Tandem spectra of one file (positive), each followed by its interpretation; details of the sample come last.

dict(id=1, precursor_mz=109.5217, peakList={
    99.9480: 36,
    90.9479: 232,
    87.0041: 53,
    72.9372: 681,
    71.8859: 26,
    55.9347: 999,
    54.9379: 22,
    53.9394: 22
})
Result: Likely inorganic or metal-containing ion. Estimated probability 0.80. It comes off at 8.7 min.

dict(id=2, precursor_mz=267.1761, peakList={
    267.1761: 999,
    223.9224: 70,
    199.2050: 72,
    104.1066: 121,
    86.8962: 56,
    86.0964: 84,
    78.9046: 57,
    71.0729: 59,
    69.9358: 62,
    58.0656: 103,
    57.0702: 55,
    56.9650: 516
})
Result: Low-mass fragments fit 58.0656 C3H8N+, 57.0702 C4H9+. It comes off at 8.9 min.

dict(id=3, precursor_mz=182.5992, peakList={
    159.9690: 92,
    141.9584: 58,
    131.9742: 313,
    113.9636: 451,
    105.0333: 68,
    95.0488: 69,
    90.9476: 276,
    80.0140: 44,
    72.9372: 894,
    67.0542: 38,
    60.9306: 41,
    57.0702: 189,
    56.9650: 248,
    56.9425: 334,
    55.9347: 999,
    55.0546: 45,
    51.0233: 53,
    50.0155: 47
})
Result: Likely inorganic or metal-containing ion. Estimated probability 0.80. It comes off at 8.9 min.

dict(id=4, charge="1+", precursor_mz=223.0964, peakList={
    182.0895: 102,
    181.0860: (999, "C10H13O3+"),
    163.0756: 22,
    153.0552: 25,
    152.0467: 59,
    139.0385: (97, "C7H7O3+"),
    135.0441: 24,
    121.0287: (48, "C7H5O2+"),
    79.0543: 26,
    71.0493: (168, "C4H7O+"),
    67.0543: 28,
    65.0388: (51, "C5H5+"),
    57.0701: 25,
    55.0183: 24,
    53.0025: (49, "C3HO+"),
    51.9403: 47,
    51.0233: (62, "C4H3+"),
    50.0156: 27
})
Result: The ion is C12H15O4+. Likely class: Fatty Acyls. Estimated probability 1.00. It comes off at 9.0 min.
Ranked candidates for C12H16O5 [M+H-H2O]+: CMPF, CCCc1oc(CCC(=O)O)c(C(=O)O)c1C, p=30%; something else, p=70%

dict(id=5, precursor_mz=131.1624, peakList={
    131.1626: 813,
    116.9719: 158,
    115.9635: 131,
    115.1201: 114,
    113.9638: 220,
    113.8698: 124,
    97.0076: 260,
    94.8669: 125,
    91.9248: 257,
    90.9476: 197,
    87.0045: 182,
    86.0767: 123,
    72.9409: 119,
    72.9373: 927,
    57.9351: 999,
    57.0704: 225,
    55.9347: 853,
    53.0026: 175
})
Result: Best ion formula, uncertain: C8H20N+. What was isolated is the M+1 isotope of that ion. It comes off at 9.0 min.

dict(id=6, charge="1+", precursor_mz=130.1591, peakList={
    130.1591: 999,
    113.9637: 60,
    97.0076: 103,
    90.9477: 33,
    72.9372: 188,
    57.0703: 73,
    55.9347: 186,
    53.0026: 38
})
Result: Best ion formula, uncertain: C8H20N+. It comes off at 9.0 min.

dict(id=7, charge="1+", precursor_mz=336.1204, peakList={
    292.0853: 57,
    278.0864: 64,
    277.0837: (540, "C16H12F3O+"),
    232.0581: 617,
    199.0364: 93,
    191.0504: 46,
    190.0473: 999,
    123.0351: 43,
    115.0545: 191,
    107.1103: 36,
    91.0543: (279, "C7H7+"),
    70.9088: 39,
    65.0389: 190,
    60.0448: 33,
    56.9649: 41,
    53.0025: 46
})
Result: C18H17F3NO2+; most likely C18H16F3NO2 as [M+H]+. No structure assigned. Estimated probability 0.82. It comes off at 9.0 min.

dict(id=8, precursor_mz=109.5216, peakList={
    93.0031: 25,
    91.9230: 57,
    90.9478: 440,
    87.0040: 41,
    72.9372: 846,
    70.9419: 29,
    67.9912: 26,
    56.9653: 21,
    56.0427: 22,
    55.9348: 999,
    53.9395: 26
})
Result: Likely inorganic or metal-containing ion. Estimated probability 0.80. It comes off at 9.2 min.

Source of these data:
Sample origin: Homo sapiens
Instrument: Q Exactive
This injection: clinical group: first episode psychosis; material: plasma
Title: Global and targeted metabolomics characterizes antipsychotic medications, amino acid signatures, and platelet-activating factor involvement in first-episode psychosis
